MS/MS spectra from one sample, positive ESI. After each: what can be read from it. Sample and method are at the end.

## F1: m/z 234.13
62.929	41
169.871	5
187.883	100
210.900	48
Reads as inorganic or metal-containing ion. (p = 0.80). RT 1.4 min.

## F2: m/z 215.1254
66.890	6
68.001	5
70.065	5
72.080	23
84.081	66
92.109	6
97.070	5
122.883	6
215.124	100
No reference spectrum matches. Formula: undetermined. Small ions: 84.081 C5H10N+, 72.080 C4H10N+, 70.065 C4H8N+. Possible markers: 84.081 (lysine or pipecolate immonium). RT 13.5 min.

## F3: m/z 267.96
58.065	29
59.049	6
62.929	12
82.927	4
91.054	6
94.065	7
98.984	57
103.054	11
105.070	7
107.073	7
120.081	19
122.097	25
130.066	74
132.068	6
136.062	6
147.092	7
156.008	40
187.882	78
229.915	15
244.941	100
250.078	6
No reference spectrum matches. Formula: undetermined. Small ions: 59.049 C3H7O+, 58.065 C3H8N+. RT 9.8 min.

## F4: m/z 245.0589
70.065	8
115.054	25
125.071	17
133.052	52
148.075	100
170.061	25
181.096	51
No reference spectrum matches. Formula: undetermined. Small ions: 125.071 C6H9N2O+, 115.054 C9H7+, 70.065 C4H8N+. RT 6.7 min.

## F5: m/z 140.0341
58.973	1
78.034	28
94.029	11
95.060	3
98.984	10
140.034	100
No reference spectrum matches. Formula: undetermined. Small ions: 94.029 C5H4NO+, 78.034 C5H4N+. RT 5.1 min.

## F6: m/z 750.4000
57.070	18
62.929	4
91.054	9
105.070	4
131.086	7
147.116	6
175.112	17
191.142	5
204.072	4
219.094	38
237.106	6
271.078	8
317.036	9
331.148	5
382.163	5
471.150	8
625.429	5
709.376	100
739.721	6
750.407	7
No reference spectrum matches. Formula: undetermined. Small ions: 91.054 C7H7+, 57.070 C4H9+. RT 3.5 min.

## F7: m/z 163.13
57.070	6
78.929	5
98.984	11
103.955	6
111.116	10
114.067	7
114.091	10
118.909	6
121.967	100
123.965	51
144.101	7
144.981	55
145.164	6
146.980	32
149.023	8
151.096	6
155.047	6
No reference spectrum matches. Formula: undetermined. RT 0.7 min.

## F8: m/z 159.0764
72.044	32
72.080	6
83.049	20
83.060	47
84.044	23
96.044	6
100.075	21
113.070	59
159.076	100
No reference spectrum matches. Formula: undetermined. Small ions: 100.075 C5H10NO+, 96.044 C5H6NO+, 84.044 C4H6NO+, 83.060 C4H7N2+, 83.049 C5H7O+, 72.080 C4H10N+, 72.044 C3H6NO+. Possible markers: 84.044 (glutamate or glutamine fragment). RT 12.0 min.

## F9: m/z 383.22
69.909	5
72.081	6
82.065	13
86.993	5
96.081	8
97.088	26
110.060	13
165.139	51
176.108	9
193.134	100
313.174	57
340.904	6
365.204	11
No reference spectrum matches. Formula: undetermined. Small ions: 165.139 C10H17N2+, 110.060 C6H8NO+, 96.081 C6H10N+, 72.081 C4H10N+. RT 6.7 min.

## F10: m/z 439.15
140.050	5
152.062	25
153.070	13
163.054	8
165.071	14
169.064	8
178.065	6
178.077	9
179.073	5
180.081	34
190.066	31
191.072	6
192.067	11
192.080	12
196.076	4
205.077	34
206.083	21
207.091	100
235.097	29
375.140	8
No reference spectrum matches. Formula: undetermined. Small ions: 153.070 C12H9+, 140.050 C10H6N+. RT 4.2 min.

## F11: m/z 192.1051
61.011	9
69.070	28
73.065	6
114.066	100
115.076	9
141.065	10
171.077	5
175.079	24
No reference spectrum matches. Formula: undetermined. Small ions: 115.076 C6H11O2+, 73.065 C4H9O+, 69.070 C5H9+. RT 8.8 min.

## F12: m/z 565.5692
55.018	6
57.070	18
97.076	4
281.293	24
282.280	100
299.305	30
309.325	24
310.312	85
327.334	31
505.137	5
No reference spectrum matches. Formula: undetermined. Small ions: 57.070 C4H9+, 55.018 C3H3O+. RT 3.4 min.

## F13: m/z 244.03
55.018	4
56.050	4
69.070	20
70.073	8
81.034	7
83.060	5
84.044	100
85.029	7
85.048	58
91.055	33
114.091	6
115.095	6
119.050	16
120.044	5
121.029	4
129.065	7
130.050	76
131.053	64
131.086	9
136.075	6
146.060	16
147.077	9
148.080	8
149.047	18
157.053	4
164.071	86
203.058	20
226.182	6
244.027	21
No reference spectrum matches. Formula: undetermined. RT 6.9 min.

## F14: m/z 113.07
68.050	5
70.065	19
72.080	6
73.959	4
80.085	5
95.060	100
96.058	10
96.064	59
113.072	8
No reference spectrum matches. Formula: undetermined. Small ions: 95.060 C5H7N2+, 70.065 C4H8N+, 68.050 C4H6N+. Possible markers: 70.065 (proline immonium). RT 0.2 min.

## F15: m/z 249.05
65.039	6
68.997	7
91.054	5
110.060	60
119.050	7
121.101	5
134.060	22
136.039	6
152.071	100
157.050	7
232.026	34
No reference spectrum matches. Formula: undetermined. Small ions: 157.050 C7H9O4+, 152.071 C8H10NO2+, 65.039 C5H5+. RT 4.2 min.

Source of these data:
Organism: Homo sapiens
Acquired on: Q Exactive
Study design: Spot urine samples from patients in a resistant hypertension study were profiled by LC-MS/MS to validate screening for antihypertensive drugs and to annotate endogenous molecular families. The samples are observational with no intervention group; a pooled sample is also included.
Material: urine
Method: pHILIC, Q Exactive, positive mode MS/MS
Clinical group: resistant hypertension patients
Smoking: ExSmoker
Extract: chloroform/methanol/water (1:3:1)
Title: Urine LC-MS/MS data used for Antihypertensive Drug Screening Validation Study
